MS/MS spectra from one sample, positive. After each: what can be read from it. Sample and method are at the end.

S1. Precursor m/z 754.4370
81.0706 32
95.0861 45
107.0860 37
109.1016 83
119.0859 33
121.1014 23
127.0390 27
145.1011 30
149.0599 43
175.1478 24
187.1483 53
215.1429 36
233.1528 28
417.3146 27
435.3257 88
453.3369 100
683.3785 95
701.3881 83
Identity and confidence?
Ion C39H64NO13+, likely [M+NH4]+ of C39H60O13; structure open. CE 27.5.
Fragment ions: 683.3785 = C39H55O10+ (loss of H9NO3) | 453.3369 = C30H45O3+ | 435.3257 = C30H43O2+ | 215.1429 = C15H19O+ | 187.1483 = C14H19+ | 175.1478 = C13H19+ | 149.0599 = C9H9O2+ | 145.1011 = C11H13+ | 127.0390 = C6H7O3+ | 121.1014 = C9H13+ | 119.0859 = C9H11+ | 109.1016 = C8H13+ | 107.0860 = C8H11+ | 95.0861 = C7H11+ | 81.0706 = C6H9+

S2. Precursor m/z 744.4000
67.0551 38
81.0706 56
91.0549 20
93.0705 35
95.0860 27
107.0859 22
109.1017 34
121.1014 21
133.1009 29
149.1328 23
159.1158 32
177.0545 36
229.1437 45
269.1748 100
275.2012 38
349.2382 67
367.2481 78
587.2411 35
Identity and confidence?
Ion formula probably C33H62NO17+. CE 27.5.
Fragment ions: 587.2411 = C23H41NO16+• | 367.2481 = C21H35O5+ | 349.2382 = C21H33O4+ | 275.2012 = C18H27O2+ | 269.1748 = C15H25O4+ | 229.1437 = C12H21O4+ | 177.0545 = C10H9O3+ | 149.1328 = C11H17+ | 133.1009 = C10H13+ | 121.1014 = C9H13+ | 109.1017 = C8H13+ | 107.0859 = C8H11+ | 95.0860 = C7H11+ | 93.0705 = C7H9+ | 91.0549 = C7H7+ | 81.0706 = C6H9+ | 67.0551 = C5H7+

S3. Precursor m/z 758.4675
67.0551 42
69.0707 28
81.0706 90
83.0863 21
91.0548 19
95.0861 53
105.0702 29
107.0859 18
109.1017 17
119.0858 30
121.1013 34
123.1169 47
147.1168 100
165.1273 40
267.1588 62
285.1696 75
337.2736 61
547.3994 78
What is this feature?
Candidate ion formulas, none certain: C39H68NO13+ (91% of fragment height). Under C39H68NO13+: assigned ions: 547.3994 C33H55O6+, 337.2736 C21H37O3+, 285.1696 C15H25O5+, 267.1588 C15H23O4+, 165.1273 C11H17O+, 147.1168 C11H15+, 123.1169 C9H15+, 121.1013 C9H13+, 119.0858 C9H11+, 109.1017 C8H13+, 107.0859 C8H11+, 105.0702 C8H9+, 95.0861 C7H11+, 91.0548 C7H7+, 83.0863 C6H11+, 81.0706 C6H9+, 69.0707 C5H9+, 67.0551 C5H7+. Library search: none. CE 27.5.

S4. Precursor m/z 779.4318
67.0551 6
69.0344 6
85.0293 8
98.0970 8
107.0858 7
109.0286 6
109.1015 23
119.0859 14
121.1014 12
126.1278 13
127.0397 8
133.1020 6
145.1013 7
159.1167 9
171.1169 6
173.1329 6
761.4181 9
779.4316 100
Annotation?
By mass alone: 173.1329 C13H17+, 171.1169 C13H15+, 159.1167 C12H15+, 145.1013 C11H13+, 133.1020 C10H13+, 127.0397 C6H7O3+, 126.1278 C8H16N+, 121.1014 C9H13+, 119.0859 C9H11+, 109.1015 C8H13+, 109.0286 C6H5O2+, 107.0858 C8H11+, 98.0970 C6H12N+. No confident formula. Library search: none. CE 27.5.

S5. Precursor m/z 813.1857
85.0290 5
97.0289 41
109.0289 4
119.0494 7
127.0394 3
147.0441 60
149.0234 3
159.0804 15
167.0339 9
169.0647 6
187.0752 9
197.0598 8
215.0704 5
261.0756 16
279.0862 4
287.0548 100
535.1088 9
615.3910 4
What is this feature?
Ion C38H37O20+, likely [M+H]+ of C38H36O20; structure open. Likely class: Flavonoids. CE 27.5.
Fragment ions: 535.1088 = C24H23O14+ | 287.0548 = C15H11O6+ | 261.0756 = C14H13O5+ | 215.0704 = C13H11O3+ | 197.0598 = C13H9O2+ | 187.0752 = C12H11O2+ | 169.0647 = C12H9O+ | 167.0339 = C8H7O4+ | 159.0804 = C11H11O+ | 147.0441 = C9H7O2+ | 119.0494 = C8H7O+ | 97.0289 = C5H5O2+ | 85.0290 = C4H5O2+

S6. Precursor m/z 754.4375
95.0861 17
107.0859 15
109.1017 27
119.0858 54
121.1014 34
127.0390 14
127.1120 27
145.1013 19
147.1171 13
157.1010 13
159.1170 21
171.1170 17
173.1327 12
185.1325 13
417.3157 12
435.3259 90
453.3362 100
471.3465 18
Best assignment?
Ion formula probably C39H64NO13+. CE 27.5.
Fragment ions: 471.3465 = C30H47O4+ | 453.3362 = C30H45O3+ | 435.3259 = C30H43O2+ | 185.1325 = C14H17+ | 173.1327 = C13H17+ | 171.1170 = C13H15+ | 159.1170 = C12H15+ | 157.1010 = C12H13+ | 147.1171 = C11H15+ | 145.1013 = C11H13+ | 127.1120 = C8H15O+ | 127.0390 = C6H7O3+ | 121.1014 = C9H13+ | 119.0858 = C9H11+ | 109.1017 = C8H13+ | 107.0859 = C8H11+ | 95.0861 = C7H11+

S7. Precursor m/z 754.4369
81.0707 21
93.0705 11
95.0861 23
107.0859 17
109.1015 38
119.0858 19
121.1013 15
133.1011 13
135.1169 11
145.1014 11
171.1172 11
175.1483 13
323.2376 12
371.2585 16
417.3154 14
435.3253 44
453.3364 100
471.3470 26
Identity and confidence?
Ion formula probably C39H64NO13+. CE 27.5.
Fragment ions: 471.3470 = C30H47O4+ | 453.3364 = C30H45O3+ | 435.3253 = C30H43O2+ | 371.2585 = C24H35O3+ | 323.2376 = C23H31O+ | 175.1483 = C13H19+ | 171.1172 = C13H15+ | 145.1014 = C11H13+ | 135.1169 = C10H15+ | 133.1011 = C10H13+ | 121.1013 = C9H13+ | 119.0858 = C9H11+ | 109.1015 = C8H13+ | 107.0859 = C8H11+ | 95.0861 = C7H11+ | 93.0705 = C7H9+ | 81.0707 = C6H9+

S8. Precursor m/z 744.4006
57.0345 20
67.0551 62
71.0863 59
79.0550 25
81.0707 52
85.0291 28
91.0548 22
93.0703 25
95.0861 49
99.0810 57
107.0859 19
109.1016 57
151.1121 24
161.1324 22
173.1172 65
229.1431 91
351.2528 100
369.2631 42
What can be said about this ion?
By mass alone: 173.1172 C9H17O3+, 161.1324 C12H17+, 151.1121 C10H15O+, 109.1016 C8H13+, 107.0859 C8H11+, 99.0810 C6H11O+, 95.0861 C7H11+, 93.0703 C7H9+, 91.0548 C7H7+, 85.0291 C4H5O2+. Commonly read as 91.0548 (benzyl or tropylium), though other structures fit. Candidate ion formulas, none certain: C33H62NO17+ (71% of fragment height). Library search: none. CE 27.5.

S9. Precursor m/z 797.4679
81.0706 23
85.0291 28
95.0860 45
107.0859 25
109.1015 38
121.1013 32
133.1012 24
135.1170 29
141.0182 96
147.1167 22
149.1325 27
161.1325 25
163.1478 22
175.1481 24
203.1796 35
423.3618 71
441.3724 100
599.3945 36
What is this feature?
[M+H]+ of C42H68O14; a weak lead is Soyasaponin III, CC1(C)CC(O)C2(C)CCC3(C)C(=CCC4C5(C)CCC(OC6OC(C(=O)O)C(O)C(O)C6OC6OC(CO)C(O)C(O)C6O)C(C)(CO)C5CCC43C)C2C1 or something close to it. CE 27.5.
Ranked candidates for C42H68O14 [M+H]+: 29% Soyasaponin III, CC1(C)CC(O)C2(C)CCC3(C)C(=CCC4C5(C)CCC(OC6OC(C(=O)O)C(O)C(O)C6OC6OC(CO)C(O)C(O)C6O)C(C)(CO)C5CCC43C)C2C1 | 71% none of these
Fragment ions: 599.3945 = C36H55O7+ (loss of C6H14O7) | 441.3724 = C30H49O2+ | 423.3618 = C30H47O+ | 203.1796 = C15H23+ | 175.1481 = C13H19+ | 163.1478 = C12H19+ | 161.1325 = C12H17+ | 149.1325 = C11H17+ | 147.1167 = C11H15+ | 141.0182 = C6H5O4+ | 135.1170 = C10H15+ | 133.1012 = C10H13+ | 121.1013 = C9H13+ | 109.1015 = C8H13+ | 107.0859 = C8H11+ | 95.0860 = C7H11+ | 85.0291 = C4H5O2+ | 81.0706 = C6H9+

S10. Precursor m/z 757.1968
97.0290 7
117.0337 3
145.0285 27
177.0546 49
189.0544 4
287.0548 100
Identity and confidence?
[M+H]+ of C36H36O18; a weak lead is COc1cc(C=CC(=O)OCC2(O)COC(OC3C(Oc4cc(O)c5c(=O)cc(-c6ccc(O)c(O)c6)oc5c4)OC(CO)C(O)C3O)C2O)ccc1O or something close to it. Likely class: Flavonoids. CE 27.5.
Ranked candidates for C36H36O18 [M+H]+: 27% COc1cc(C=CC(=O)OCC2(O)COC(OC3C(Oc4cc(O)c5c(=O)cc(-c6ccc(O)c(O)c6)oc5c4)OC(CO)C(O)C3O)C2O)ccc1O | 73% none of these
Fragment ions: 287.0548 = C15H11O6+ | 189.0544 = C11H9O3+ | 177.0546 = C10H9O3+ | 145.0285 = C9H5O2+ | 97.0290 = C5H5O2+

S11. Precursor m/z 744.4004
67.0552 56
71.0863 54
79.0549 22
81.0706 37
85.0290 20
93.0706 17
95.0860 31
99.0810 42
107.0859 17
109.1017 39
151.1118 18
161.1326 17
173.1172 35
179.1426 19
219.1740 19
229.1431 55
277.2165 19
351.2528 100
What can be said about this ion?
By mass alone: 173.1172 C9H17O3+, 161.1326 C12H17+, 151.1118 C10H15O+, 109.1017 C8H13+, 107.0859 C8H11+, 99.0810 C6H11O+, 95.0860 C7H11+, 93.0706 C7H9+, 85.0290 C4H5O2+, 79.0549 C6H7+. No confident formula. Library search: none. CE 27.5.

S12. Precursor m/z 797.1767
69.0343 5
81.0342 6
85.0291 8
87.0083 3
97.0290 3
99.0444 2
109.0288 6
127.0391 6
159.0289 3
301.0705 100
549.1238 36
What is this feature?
Ion C34H37O22+, likely [M+H]+ of C34H36O22; structure open. CE 27.5.
Fragment ions: 549.1238 = C25H25O14+ | 301.0705 = C16H13O6+ | 127.0391 = C6H7O3+ | 109.0288 = C6H5O2+ | 85.0291 = C4H5O2+ | 81.0342 = C5H5O+ | 69.0343 = C4H5O+

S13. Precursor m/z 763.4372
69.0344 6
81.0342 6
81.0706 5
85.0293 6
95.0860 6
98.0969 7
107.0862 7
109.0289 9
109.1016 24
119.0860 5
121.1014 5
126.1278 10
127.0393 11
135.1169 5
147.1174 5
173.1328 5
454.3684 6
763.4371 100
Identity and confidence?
By mass alone: 173.1328 C13H17+, 147.1174 C11H15+, 135.1169 C10H15+, 127.0393 C6H7O3+, 126.1278 C8H16N+, 121.1014 C9H13+, 119.0860 C9H11+, 109.1016 C8H13+, 109.0289 C6H5O2+, 107.0862 C8H11+, 98.0969 C6H12N+, 95.0860 C7H11+, 81.0706 C6H9+, 81.0342 C5H5O+. No confident formula. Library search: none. CE 27.5.

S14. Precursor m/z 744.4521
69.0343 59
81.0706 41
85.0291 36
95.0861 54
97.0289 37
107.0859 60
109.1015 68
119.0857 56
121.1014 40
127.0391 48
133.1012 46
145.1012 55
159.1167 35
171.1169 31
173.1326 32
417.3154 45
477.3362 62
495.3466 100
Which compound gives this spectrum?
Ion C38H66NO13+, likely [M+NH4]+ of C38H62O13; structure open. CE 27.5.
Fragment ions: 173.1326 = C13H17+ | 171.1169 = C13H15+ | 159.1167 = C12H15+ | 145.1012 = C11H13+ | 133.1012 = C10H13+ | 127.0391 = C6H7O3+ | 121.1014 = C9H13+ | 119.0857 = C9H11+ | 109.1015 = C8H13+ | 107.0859 = C8H11+ | 97.0289 = C5H5O2+ | 95.0861 = C7H11+ | 85.0291 = C4H5O2+ | 81.0706 = C6H9+ | 69.0343 = C4H5O+

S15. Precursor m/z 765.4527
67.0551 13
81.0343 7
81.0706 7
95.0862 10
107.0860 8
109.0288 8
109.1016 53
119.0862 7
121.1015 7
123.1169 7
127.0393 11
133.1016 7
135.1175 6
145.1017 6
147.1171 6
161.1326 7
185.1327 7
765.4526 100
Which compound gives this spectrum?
By mass alone: 161.1326 C12H17+, 147.1171 C11H15+, 145.1017 C11H13+, 135.1175 C10H15+, 133.1016 C10H13+, 127.0393 C6H7O3+, 123.1169 C9H15+, 121.1015 C9H13+, 119.0862 C9H11+, 109.1016 C8H13+, 109.0288 C6H5O2+, 107.0860 C8H11+, 95.0862 C7H11+. No confident formula. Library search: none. CE 27.5.

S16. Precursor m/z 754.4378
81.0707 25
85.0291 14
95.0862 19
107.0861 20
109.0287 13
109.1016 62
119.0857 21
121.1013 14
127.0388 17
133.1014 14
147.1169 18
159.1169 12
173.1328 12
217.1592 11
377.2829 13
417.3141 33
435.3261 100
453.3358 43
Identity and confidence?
By mass alone: 173.1328 C13H17+, 159.1169 C12H15+, 147.1169 C11H15+, 133.1014 C10H13+, 127.0388 C6H7O3+, 121.1013 C9H13+, 119.0857 C9H11+, 109.1016 C8H13+, 109.0287 C6H5O2+, 107.0861 C8H11+, 95.0862 C7H11+, 85.0291 C4H5O2+. No confident formula. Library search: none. CE 27.5.

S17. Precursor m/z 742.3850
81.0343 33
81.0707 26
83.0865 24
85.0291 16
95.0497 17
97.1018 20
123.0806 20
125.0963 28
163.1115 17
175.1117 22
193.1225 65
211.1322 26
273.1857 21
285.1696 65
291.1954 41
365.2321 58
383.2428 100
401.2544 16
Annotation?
Ion C33H60NO17+, likely [M+NH4]+ of C33H56O17; structure open. CE 27.5.
Fragment ions: 401.2544 = C21H37O7+ | 383.2428 = C21H35O6+ | 365.2321 = C21H33O5+ | 291.1954 = C18H27O3+ | 285.1696 = C15H25O5+ | 273.1857 = C18H25O2+ | 193.1225 = C12H17O2+ | 175.1117 = C12H15O+ | 163.1115 = C11H15O+ | 125.0963 = C8H13O+ | 123.0806 = C8H11O+ | 97.1018 = C7H13+ | 95.0497 = C6H7O+ | 85.0291 = C4H5O2+ | 83.0865 = C6H11+ | 81.0707 = C6H9+ | 81.0343 = C5H5O+

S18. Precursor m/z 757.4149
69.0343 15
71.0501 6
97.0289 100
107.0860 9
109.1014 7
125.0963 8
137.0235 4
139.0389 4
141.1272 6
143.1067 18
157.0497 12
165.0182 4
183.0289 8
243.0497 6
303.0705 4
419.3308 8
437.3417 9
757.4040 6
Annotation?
Ion formula probably C42H61O12+. CE 27.5.
Fragment ions: 437.3417 = C30H45O2+ | 419.3308 = C30H43O+ | 303.0705 = C12H15O9+ | 243.0497 = C10H11O7+ | 183.0289 = C8H7O5+ | 157.0497 = C7H9O4+ | 143.1067 = C8H15O2+ | 141.1272 = C9H17O+ | 137.0235 = C7H5O3+ | 125.0963 = C8H13O+ | 109.1014 = C8H13+ | 107.0860 = C8H11+ | 97.0289 = C5H5O2+ | 71.0501 = C4H7O+ | 69.0343 = C4H5O+

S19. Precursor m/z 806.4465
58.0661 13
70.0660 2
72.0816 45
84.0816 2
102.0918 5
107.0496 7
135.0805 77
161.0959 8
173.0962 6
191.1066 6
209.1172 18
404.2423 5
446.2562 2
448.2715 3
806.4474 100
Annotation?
By mass alone: 161.0959 C11H13O+, 135.0805 C9H11O+, 107.0496 C7H7O+, 102.0918 C5H12NO+. No confident formula. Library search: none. CE 27.5.

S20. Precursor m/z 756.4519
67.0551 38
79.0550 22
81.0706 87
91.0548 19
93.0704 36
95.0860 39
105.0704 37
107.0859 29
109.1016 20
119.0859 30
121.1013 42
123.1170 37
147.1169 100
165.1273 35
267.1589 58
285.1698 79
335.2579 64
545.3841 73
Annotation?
Candidate ion formulas, none certain: C39H66NO13+ (88% of fragment height). Under C39H66NO13+: main product ions: 545.3841 C33H53O6+, 335.2579 C21H35O3+, 285.1698 C15H25O5+, 267.1589 C15H23O4+, 165.1273 C11H17O+, 147.1169 C11H15+, 123.1170 C9H15+, 121.1013 C9H13+, 119.0859 C9H11+, 109.1016 C8H13+, 107.0859 C8H11+, 105.0704 C8H9+, 95.0860 C7H11+, 93.0704 C7H9+, 91.0548 C7H7+, 81.0706 C6H9+, 79.0550 C6H7+, 67.0551 C5H7+. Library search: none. CE 27.5.

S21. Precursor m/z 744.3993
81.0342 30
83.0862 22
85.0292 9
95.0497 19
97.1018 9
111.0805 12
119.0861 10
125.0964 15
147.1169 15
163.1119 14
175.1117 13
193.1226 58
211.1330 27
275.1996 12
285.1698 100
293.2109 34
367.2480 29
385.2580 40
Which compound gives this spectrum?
By mass alone: 163.1119 C11H15O+, 147.1169 C11H15+, 125.0964 C8H13O+, 119.0861 C9H11+, 111.0805 C7H11O+, 97.1018 C7H13+, 95.0497 C6H7O+, 83.0862 C6H11+. No confident formula. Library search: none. CE 27.5.

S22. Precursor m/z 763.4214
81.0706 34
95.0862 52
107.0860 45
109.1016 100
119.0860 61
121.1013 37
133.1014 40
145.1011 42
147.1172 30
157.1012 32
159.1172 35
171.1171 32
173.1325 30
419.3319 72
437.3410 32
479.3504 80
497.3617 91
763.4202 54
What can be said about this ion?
By mass alone: 173.1325 C13H17+, 171.1171 C13H15+, 159.1172 C12H15+, 157.1012 C12H13+, 147.1172 C11H15+, 145.1011 C11H13+, 133.1014 C10H13+, 121.1013 C9H13+, 119.0860 C9H11+, 109.1016 C8H13+, 107.0860 C8H11+, 95.0862 C7H11+, 81.0706 C6H9+. No confident formula. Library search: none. CE 27.5.

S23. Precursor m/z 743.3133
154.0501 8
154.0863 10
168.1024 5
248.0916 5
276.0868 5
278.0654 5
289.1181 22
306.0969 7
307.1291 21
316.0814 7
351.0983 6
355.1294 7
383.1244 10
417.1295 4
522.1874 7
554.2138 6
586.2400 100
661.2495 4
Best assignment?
By mass alone: 168.1024 C9H14NO2+, 154.0863 C8H12NO2+, 154.0501 C7H8NO3+. Candidate ion formulas, none certain: C36H47N4O13+ (100% of fragment height). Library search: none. CE 27.5.

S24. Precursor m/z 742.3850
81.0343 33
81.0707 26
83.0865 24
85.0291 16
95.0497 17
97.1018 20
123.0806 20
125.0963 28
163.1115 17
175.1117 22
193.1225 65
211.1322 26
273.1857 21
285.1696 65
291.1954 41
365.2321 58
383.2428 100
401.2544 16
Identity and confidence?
Ion C33H60NO17+, likely [M+NH4]+ of C33H56O17; structure open. CE 27.5.
Fragment ions: 401.2544 = C21H37O7+ | 383.2428 = C21H35O6+ | 365.2321 = C21H33O5+ | 291.1954 = C18H27O3+ | 285.1696 = C15H25O5+ | 273.1857 = C18H25O2+ | 193.1225 = C12H17O2+ | 175.1117 = C12H15O+ | 163.1115 = C11H15O+ | 125.0963 = C8H13O+ | 123.0806 = C8H11O+ | 97.1018 = C7H13+ | 95.0497 = C6H7O+ | 85.0291 = C4H5O2+ | 83.0865 = C6H11+ | 81.0707 = C6H9+ | 81.0343 = C5H5O+

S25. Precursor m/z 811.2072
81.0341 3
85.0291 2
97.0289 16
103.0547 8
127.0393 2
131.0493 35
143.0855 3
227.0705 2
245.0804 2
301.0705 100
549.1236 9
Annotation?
By mass alone: 103.0547 C8H7+, 97.0289 C5H5O2+. No confident formula. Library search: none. CE 27.5.

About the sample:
Source given for the study: Astragalus membranaceus
Mass spectrometer: Q Exactive
Project: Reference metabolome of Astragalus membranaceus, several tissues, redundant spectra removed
